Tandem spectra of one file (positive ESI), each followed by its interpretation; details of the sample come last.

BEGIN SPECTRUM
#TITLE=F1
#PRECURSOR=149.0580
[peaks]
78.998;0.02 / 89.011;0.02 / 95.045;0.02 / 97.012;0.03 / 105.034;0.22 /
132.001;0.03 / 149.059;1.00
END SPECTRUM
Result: Ion formula probably C7H10NaO2+. RT = 119 s

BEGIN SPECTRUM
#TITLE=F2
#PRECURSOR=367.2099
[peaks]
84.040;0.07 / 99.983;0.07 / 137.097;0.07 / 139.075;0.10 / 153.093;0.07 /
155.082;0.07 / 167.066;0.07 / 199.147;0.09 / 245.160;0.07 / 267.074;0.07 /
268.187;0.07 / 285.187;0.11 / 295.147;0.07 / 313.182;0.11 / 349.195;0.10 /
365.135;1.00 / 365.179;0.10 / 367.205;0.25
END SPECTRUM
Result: Ion formula probably C20H31O6+. This scan alone may not settle the call. RT = 169 s

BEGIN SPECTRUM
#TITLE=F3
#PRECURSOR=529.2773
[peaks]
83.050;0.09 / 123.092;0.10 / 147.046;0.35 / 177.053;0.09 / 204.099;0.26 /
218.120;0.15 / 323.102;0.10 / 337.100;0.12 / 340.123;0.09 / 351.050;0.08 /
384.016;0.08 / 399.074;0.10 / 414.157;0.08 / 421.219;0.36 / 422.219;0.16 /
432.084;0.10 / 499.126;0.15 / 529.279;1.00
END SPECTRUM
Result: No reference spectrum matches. Formula: undetermined. Fragments with one fitting formula: 123.092 C7H11N2+. RT = 182 s

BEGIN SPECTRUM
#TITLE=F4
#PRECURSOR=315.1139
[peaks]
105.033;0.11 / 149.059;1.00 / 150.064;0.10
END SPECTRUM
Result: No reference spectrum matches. Ranked ion formulas (unconfirmed): C12H19N4O4S+ (score 0.08, explains 95%). RT = 97 s

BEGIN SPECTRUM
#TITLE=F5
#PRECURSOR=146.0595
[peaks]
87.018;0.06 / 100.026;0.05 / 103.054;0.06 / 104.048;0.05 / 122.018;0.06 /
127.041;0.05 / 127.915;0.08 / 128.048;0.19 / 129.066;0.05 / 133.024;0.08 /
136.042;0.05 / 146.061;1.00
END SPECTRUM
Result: Ion formula C9H8NO+; adduct and structure open. This scan alone may not settle the call. RT = 128 s

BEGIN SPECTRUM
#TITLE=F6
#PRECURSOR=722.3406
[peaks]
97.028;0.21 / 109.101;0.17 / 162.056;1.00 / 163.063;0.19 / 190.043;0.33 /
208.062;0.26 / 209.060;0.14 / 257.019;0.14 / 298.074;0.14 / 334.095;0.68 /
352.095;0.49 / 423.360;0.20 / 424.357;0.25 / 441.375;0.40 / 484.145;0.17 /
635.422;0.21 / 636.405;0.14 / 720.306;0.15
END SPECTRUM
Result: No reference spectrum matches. Ranked ion formulas (unconfirmed): C36H52NO14+ (score 0.17, explains 77%). Fragments with one fitting formula: 109.101 C8H13+. RT = 220 s

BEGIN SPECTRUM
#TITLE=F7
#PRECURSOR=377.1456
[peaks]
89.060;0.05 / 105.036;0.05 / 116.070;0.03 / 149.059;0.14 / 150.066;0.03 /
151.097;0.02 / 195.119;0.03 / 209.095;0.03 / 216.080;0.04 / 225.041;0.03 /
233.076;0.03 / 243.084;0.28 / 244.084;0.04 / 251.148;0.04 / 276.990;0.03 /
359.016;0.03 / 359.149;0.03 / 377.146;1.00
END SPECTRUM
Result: [M+H]+ of C17H20N4O6; best candidate, uncertain: Riboflavin, Cc1cc2nc3c(=O)[nH]c(=O)nc-3n(CC(O)C(O)C(O)CO)c2cc1C. RT = 135 s.
Assigned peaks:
- 377.146 = precursor
- 243.084 = C9H13N3O5+•
- 233.076 = C8H13N2O6+ (C9H8N2 lost)
- 225.041 = C10H9O6+ (C7H12N4 lost)
- 216.080 = C16H10N+ (CH11N3O6 lost)
- 209.095 = C15H13O+ (C2H8N4O5 lost)
- 150.066 = C7H8N3O+
- 149.059 = C7H7N3O+•
- 116.070 = C5H10NO2+
- 89.060 = C4H9O2+
Ranked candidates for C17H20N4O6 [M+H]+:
- Riboflavin, Cc1cc2nc3c(=O)[nH]c(=O)nc-3n(CC(O)C(O)C(O)CO)c2cc1C: 56%
- Cc1ccc2c(nc3c(=O)[nH]c(=O)nc-3n2CC(O)C(O)C(O)CO)c1C: 7%
- none of these: 37%

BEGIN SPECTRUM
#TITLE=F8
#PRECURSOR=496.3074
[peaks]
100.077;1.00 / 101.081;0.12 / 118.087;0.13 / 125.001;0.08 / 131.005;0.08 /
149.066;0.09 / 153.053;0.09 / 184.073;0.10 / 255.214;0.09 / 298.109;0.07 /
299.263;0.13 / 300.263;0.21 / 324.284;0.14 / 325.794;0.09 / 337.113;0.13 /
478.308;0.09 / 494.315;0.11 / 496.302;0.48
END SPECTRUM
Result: Ion formula probably C23H47NO8P+. RT = 342 s

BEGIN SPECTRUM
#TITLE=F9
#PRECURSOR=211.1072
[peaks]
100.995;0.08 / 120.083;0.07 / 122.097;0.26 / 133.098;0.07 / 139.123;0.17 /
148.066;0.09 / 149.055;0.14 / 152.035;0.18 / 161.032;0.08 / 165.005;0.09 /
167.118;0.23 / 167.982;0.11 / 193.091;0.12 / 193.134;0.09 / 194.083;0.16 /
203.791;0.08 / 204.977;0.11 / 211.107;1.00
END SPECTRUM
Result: Ion formula probably C10H15N2O3+. This spectrum alone may not be enough to confirm it. RT = 77 s

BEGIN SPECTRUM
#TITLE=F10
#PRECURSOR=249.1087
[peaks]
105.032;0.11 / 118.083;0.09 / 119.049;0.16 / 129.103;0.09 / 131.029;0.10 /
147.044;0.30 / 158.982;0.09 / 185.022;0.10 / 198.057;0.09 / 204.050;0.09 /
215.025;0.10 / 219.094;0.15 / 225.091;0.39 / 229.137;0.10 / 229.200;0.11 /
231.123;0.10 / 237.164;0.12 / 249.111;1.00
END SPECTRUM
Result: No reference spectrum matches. Formula: undetermined. Precursor loses C2H7N to 204.050. RT = 137 s

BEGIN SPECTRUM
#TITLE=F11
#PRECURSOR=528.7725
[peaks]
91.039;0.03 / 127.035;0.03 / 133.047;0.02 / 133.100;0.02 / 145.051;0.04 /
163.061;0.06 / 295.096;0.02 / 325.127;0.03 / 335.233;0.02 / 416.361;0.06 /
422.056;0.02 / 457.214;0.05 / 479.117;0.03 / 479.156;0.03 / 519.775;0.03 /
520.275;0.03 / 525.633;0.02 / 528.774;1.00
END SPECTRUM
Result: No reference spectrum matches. Formula: undetermined. Fragments with one fitting formula: 91.039 C3H7O3+. RT = 209 s

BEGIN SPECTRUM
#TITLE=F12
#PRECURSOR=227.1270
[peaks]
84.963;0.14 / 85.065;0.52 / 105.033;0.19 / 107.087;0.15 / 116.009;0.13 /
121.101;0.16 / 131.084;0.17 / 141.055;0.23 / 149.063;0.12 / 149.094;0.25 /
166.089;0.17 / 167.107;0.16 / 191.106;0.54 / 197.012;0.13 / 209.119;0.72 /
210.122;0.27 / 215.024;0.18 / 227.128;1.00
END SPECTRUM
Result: Ion formula C12H19O4+; adduct and structure open. This scan alone may not settle the call. RT = 139 s

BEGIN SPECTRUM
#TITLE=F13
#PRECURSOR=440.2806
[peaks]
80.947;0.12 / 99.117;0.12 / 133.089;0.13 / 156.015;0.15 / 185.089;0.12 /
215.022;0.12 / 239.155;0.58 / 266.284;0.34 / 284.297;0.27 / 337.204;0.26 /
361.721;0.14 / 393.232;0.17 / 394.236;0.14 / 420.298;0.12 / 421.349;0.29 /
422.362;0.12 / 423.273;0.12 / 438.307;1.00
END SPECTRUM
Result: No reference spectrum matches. Formula: undetermined. Precursor loses C2H6O to 394.236. Fragments with one fitting formula: 99.117 C7H15+. RT = 400 s

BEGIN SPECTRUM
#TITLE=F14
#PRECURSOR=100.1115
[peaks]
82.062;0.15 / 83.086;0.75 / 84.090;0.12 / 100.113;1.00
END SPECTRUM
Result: Ion formula probably C6H14N+. RT = 557 s.
Assigned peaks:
- 100.113 = precursor
- 83.086 = C6H11+ (NH3 lost)

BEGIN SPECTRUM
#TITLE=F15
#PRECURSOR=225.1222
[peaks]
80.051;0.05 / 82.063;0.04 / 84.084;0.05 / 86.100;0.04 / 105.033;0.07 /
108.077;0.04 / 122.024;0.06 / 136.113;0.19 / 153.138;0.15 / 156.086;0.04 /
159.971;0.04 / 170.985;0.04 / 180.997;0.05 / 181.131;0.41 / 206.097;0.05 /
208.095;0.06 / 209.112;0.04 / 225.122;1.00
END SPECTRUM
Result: Ion formula probably C9H18N2NaO3+. RT = 119 s.
Assigned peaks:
- 225.122 = precursor
- 208.095 = C9H15NNaO3+ (NH3 lost)
- 181.131 = C8H18N2NaO+ (CO2 lost)
- 153.138 = C7H18N2Na+ (C2O3 lost)
- 136.113 = C9H14N+ (H4NNaO3 lost)
- 105.033 = C7H5O+ (C2H13N2NaO2 lost)
- 82.063 = C3H9NNa+ (C6H9NO3 lost)

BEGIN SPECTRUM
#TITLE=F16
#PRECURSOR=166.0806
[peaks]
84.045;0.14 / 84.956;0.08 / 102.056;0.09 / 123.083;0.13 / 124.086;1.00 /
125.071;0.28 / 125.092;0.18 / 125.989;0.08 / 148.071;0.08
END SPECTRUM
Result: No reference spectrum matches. Formula: undetermined. RT = 411 s

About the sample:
Source: Homo sapiens
Instrument: impact
Method: C18 reverse phase, ESI positive, Maxis Impact HD
Time: day 6
Extract: ethanol-water (9:1)
Material: feces
Clinical group: healthy
Title: Malawi Legume Study
